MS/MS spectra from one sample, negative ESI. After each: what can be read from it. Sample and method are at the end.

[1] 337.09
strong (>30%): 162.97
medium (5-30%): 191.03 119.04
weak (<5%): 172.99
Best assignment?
The ion is C16H17O8-. A better scan would help confirm this. It comes off at 18.5 min. Collision energy 35.

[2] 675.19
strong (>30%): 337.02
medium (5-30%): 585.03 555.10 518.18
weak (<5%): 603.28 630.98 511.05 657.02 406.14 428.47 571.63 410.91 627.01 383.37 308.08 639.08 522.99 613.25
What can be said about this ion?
Tentatively O=C(C=Cc1ccc(O)cc1)OC1CC(O)(C(=O)O)CC(O)C1O or a related isomer (C16H18O8, [2M-H]-). This ion alone may not settle the call. It comes off at 18.5 min. Collision energy 35.

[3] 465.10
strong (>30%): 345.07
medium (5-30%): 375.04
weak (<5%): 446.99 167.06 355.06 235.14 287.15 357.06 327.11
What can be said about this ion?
Ion formula probably C21H21O12-. A better scan would help confirm this. It comes off at 18.5 min. Collision energy 35.

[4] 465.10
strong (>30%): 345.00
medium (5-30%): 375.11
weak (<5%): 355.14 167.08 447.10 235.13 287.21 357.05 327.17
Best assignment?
Ion formula probably C21H21O12-. A better scan would help confirm this. It comes off at 18.6 min. Collision energy 35.

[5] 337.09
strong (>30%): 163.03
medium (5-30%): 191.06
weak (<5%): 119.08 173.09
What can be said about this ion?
The ion is C16H17O8-. A better scan would help confirm this. It comes off at 18.6 min. Collision energy 35.

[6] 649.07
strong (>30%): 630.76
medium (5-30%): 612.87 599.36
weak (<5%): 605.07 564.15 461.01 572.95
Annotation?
Reads as inorganic or metal-containing ion. It comes off at 18.6 min. Collision energy 35.

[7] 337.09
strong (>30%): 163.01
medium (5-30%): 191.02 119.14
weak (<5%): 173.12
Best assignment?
The ion is C16H17O8-. A better scan would help confirm this. It comes off at 18.5 min. Collision energy 35.

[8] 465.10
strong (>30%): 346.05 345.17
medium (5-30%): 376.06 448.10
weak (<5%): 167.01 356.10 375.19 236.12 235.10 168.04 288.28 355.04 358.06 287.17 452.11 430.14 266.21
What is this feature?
[M-H]- of C21H22O12; best candidate, uncertain: O=C1c2c(cc(O)c(C3OC(CO)C(O)C(O)C3O)c2O)OC(c2ccc(O)c(O)c2)C1O. A better scan would help confirm this. It comes off at 18.5 min. Collision energy 35.
Ranked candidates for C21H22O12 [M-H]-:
0.57 O=C1c2c(cc(O)c(C3OC(CO)C(O)C(O)C3O)c2O)OC(c2ccc(O)c(O)c2)C1O
0.43 something else

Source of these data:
Listed for the study as a whole: Jatropha curcas, blank sample
Acquired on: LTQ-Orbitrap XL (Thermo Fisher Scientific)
Run details: isolate: KDRI2022_SE15_JC0001; dev stage: stage 1 (female flower-buds); tissue: fruit
Study: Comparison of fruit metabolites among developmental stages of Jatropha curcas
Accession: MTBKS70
